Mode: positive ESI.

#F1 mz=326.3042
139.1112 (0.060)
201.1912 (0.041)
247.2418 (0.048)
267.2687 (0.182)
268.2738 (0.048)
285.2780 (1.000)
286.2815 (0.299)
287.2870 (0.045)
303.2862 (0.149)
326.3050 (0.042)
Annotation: Ion formula probably C20H40NO2+. A better scan would help confirm this. Confidence 0.78. Elutes at 48 s.
Fragment ions: 139.1112 C9H15O+ | 247.2418 C18H31+ | 267.2687 C18H35O+ | 285.2780 C18H37O2+ | 326.3050 C20H40NO2+ (precursor)

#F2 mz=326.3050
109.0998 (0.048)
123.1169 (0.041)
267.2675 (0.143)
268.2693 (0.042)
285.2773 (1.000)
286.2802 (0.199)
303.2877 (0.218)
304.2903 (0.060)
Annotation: Ion formula probably C20H40NO2+. A better scan would help confirm this. Confidence 0.83. Elutes at 61 s.
Fragment ions: 109.0998 C8H13+ | 123.1169 C9H15+ | 267.2675 C18H35O+ | 285.2773 C18H37O2+
Ranked candidates for C20H36O2 [M+NH4]+: Sclareol, C=CC(C)(O)CCC1C(C)(O)CCC2C(C)(C)CCCC21C: 25% | none of these: 75%

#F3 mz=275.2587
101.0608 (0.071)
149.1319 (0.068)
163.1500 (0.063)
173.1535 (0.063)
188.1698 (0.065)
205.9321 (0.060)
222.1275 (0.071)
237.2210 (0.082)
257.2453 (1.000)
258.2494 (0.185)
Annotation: Ion formula probably C16H35O3+. Another ion of the same compound would help confirm this. Confidence 0.51. Elutes at 66 s.
Fragment ions: 101.0608 C5H9O2+ | 149.1319 C11H17+ | 173.1535 C10H21O2+ | 257.2453 C16H33O2+

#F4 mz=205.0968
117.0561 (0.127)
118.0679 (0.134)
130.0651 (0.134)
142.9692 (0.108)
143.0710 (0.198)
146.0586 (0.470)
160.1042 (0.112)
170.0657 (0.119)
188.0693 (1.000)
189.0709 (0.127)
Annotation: Likely formula C11H12N2O2 ([M+H]+, ion C11H13N2O2+). Confidence 0.89. Elutes at 66 s.
Fragment ions: 130.0651 C9H8N+ | 146.0586 C9H8NO+ | 188.0693 C11H10NO2+
Ranked candidates for C11H12N2O2 [M+H]+: Tryptophan, NC(Cc1c[nH]c2ccccc12)C(=O)O: 34% | none of these: 66%

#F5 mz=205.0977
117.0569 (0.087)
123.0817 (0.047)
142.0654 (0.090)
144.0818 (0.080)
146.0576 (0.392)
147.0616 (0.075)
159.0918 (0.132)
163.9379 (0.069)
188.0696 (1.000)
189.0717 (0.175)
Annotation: [M+H]+ of C11H12N2O2, probably Tryptophan, NC(Cc1c[nH]c2ccccc12)C(=O)O. Confidence 0.81. Elutes at 67 s.
Fragment ions: 142.0654 C10H8N+ | 144.0818 C10H10N+ | 146.0576 C9H8NO+ | 159.0918 C10H11N2+ tryptophan immonium | 188.0696 C11H10NO2+
Ranked candidates for C11H12N2O2 [M+H]+: Tryptophan, NC(Cc1c[nH]c2ccccc12)C(=O)O: 81% | none of these: 19%

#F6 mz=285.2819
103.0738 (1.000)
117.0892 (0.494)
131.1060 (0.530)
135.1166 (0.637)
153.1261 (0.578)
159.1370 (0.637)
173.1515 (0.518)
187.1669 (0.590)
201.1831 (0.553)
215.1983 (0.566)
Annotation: Ion formula probably C18H37O2+. Confidence 0.64. Elutes at 69 s.
Fragment ions: 103.0738 C5H11O2+ | 117.0892 C6H13O2+ | 131.1060 C7H15O2+ | 135.1166 C10H15+ | 153.1261 C10H17O+ | 159.1370 C9H19O2+ | 173.1515 C10H21O2+ | 187.1669 C11H23O2+ | 201.1831 C12H25O2+ | 215.1983 C13H27O2+

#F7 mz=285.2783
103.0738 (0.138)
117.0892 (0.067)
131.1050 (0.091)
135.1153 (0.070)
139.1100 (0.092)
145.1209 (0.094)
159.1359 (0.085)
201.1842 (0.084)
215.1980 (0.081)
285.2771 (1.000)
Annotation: [M+H]+ of C18H36O2; a weak lead is Methyl heptadecanoate, CCCCCCCCCCCCCCCCC(=O)OC or something close to it. Class: Fatty Acyls. Confidence 0.58. Elutes at 70 s.
Fragment ions: 103.0738 C5H11O2+ | 117.0892 C6H13O2+ | 131.1050 C7H15O2+ | 135.1153 C10H15+ | 139.1100 C9H15O+ | 145.1209 C8H17O2+ | 159.1359 C9H19O2+ | 201.1842 C12H25O2+ | 215.1980 C13H27O2+ | 285.2771 C18H37O2+ (precursor)
Ranked candidates for C18H36O2 [M+H]+: Methyl heptadecanoate, CCCCCCCCCCCCCCCCC(=O)OC: 7% | none of these: 93%

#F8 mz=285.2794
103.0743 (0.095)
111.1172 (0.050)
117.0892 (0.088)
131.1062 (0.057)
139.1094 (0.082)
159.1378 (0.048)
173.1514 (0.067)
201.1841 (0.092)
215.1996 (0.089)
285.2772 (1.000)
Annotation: Likely formula C18H36O2 ([M+H]+, ion C18H37O2+). Class: Fatty Acyls. Confidence 0.97. Elutes at 72 s.
Fragment ions: 103.0743 C5H11O2+ | 111.1172 C8H15+ | 117.0892 C6H13O2+ | 131.1062 C7H15O2+ | 139.1094 C9H15O+ | 159.1378 C9H19O2+ | 173.1514 C10H21O2+ | 201.1841 C12H25O2+ | 215.1996 C13H27O2+ | 285.2772 C18H37O2+ (precursor)
Ranked candidates for C18H36O2 [M+H]+: stearic acid, CCCCCCCCCCCCCCCCCC(=O)O: 8% | Methyl heptadecanoate, CCCCCCCCCCCCCCCCC(=O)OC: 4% | none of these: 88%

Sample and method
Organism or sample type: Homo sapiens
Acquired on: maXis
Sample metadata: material: skin swab
Study: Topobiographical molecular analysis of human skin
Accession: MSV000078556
